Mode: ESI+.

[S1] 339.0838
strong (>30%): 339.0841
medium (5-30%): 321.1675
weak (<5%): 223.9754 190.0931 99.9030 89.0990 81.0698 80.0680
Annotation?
Best ion formula, uncertain: C17H16NaO6+. A better scan would help confirm this. Elutes at 3.2 min.

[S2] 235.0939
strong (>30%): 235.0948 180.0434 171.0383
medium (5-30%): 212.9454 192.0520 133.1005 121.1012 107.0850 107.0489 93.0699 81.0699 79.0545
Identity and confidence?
Composition C11H16NaO4+; not identified further. This ion alone may not settle the call. Some main peaks are unassigned, so the spectrum may be mixed. Elutes at 3.2 min.

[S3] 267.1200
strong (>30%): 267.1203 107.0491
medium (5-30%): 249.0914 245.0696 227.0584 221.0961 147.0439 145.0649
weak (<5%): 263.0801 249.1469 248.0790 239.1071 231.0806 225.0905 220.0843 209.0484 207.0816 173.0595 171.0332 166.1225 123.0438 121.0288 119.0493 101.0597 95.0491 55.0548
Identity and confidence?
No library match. Formula: undetermined. Small ions: 101.0597 C5H9O2+, 95.0491 C6H7O+. Elutes at 3.2 min.

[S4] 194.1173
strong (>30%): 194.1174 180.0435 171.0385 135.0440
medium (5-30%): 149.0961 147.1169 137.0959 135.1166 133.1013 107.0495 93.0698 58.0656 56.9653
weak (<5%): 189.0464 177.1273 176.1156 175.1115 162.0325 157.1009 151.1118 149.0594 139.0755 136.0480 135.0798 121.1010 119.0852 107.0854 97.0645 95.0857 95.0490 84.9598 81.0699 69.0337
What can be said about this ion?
C11H16NO2+; most likely C11H15NO2 as [M+H]+. No structure assigned. Elutes at 3.2 min.
Peak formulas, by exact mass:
  194.1174 C11H16NO2+ precursor
  151.1118 C10H15O+ loss of HNCO
  149.0961 C10H13O+ loss of CH3NO
  137.0959 C9H13O+ loss of C2H3NO
  135.1166 C10H15+ loss of CHNO2
  135.0440 C8H7O2+ loss of C3H9N
  133.1013 C10H13+ loss of CH3NO2
  121.1010 C9H13+ loss of C2H3NO2
  107.0854 C8H11+ loss of C3H5NO2
  107.0495 C7H7O+ loss of C4H9NO
  97.0645 C6H9O+ loss of C5H7NO
  93.0698 C7H9+
  81.0699 C6H9+
  69.0337 C4H5O+
  58.0656 C3H8N+

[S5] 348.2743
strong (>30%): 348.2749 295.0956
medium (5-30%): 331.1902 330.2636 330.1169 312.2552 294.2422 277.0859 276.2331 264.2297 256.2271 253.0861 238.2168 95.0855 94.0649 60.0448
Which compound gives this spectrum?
C18H38NO5+; most likely C18H37NO5 as [M+H]+. No structure assigned. Elutes at 3.2 min.

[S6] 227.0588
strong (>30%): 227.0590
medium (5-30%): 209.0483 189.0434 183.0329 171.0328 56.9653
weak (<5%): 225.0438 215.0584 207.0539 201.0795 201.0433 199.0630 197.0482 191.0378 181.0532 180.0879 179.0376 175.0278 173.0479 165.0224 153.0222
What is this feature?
Reads as metal adduct ion. Elutes at 3.2 min.

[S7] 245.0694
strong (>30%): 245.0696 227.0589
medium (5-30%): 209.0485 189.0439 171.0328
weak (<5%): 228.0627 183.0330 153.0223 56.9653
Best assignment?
Reads as metal adduct ion. Elutes at 3.2 min.

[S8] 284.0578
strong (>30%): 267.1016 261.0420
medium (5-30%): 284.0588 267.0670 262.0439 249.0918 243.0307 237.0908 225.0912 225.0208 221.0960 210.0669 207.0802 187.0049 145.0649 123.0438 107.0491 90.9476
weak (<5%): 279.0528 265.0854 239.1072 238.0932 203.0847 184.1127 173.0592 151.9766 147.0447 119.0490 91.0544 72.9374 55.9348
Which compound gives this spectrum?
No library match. Formula: undetermined. Small ions: 123.0438 C7H7O2+, 107.0491 C7H7O+. Elutes at 3.2 min.

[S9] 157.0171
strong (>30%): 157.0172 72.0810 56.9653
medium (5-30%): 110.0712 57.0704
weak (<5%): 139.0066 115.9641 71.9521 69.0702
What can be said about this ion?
Reads as inorganic or metal-containing ion. A better scan would help confirm this. Elutes at 3.2 min.

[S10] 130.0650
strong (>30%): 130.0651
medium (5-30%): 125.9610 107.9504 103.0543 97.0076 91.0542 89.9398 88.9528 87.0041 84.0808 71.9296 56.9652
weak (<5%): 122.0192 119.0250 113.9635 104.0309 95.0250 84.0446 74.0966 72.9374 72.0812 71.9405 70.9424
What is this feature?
Best ion formula, uncertain: C9H8N+. Elutes at 3.1 min.

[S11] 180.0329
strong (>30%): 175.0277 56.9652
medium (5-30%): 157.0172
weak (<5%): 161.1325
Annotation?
Reads as calcium adduct ion (CaC7H10NO2+). Elutes at 3.2 min.

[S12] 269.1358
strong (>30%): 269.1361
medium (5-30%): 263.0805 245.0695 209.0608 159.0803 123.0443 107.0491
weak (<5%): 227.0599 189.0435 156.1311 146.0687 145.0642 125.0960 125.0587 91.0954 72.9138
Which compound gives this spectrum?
Best ion formula, uncertain: C12H22NaO5+. This ion alone may not settle the call. Elutes at 3.1 min.

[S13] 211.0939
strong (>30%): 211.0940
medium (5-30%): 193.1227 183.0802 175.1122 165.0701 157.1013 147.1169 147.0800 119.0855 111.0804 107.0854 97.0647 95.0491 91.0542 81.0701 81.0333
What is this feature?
C9H16NaO4+; most likely C9H16O4 as [M+Na]+. No structure assigned. Elutes at 3.1 min.
Peak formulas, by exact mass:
  211.0940 C9H16NaO4+ precursor
  119.0855 C9H11+ loss of H5NaO4
  111.0804 C7H11O+
  107.0854 C8H11+
  97.0647 C6H9O+
  95.0491 C6H7O+
  91.0542 C7H7+
  81.0701 C6H9+
  81.0333 C5H5O+
Structure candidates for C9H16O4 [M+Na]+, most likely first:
  Azelaic acid, O=C(O)CCCCCCCC(=O)O (22%)
  Suberic acid monomethyl ester, COC(=O)CCCCCCC(=O)O (4%)
  other (74%)

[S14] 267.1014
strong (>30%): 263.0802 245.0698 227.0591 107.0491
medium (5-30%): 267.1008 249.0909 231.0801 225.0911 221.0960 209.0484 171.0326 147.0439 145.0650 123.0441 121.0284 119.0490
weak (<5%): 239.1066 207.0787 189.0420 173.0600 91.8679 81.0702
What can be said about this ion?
Composition C17H15O3+; not identified further. Some main peaks are unassigned, so the spectrum may be mixed. Elutes at 3.2 min.

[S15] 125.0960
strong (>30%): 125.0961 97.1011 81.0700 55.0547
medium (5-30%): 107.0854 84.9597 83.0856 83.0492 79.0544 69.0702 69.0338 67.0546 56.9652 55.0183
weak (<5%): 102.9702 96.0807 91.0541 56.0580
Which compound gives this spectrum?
C8H13O+; most likely C8H12O as [M+H]+. No structure assigned. Elutes at 3.2 min.
Peak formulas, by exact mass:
  125.0961 C8H13O+ precursor
  107.0854 C8H11+ loss of H2O
  97.1011 C7H13+ loss of CO
  83.0856 C6H11+ loss of C2H2O
  83.0492 C5H7O+ loss of C3H6
  81.0700 C6H9+ loss of C2H4O
  79.0544 C6H7+ loss of C2H6O
  69.0702 C5H9+ loss of C3H4O
  69.0338 C4H5O+ loss of C4H8
  67.0546 C5H7+ loss of C3H6O
  55.0547 C4H7+ loss of C4H6O
  55.0183 C3H3O+ loss of C5H10

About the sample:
Source given for the study: Rhinoceros
Acquired on: Q Exactive
Sample metadata: method: C18 reverse phase, positive ESI, Q Exactive
Project: SD Zoo - Rhino fecal samples 2019
MassIVE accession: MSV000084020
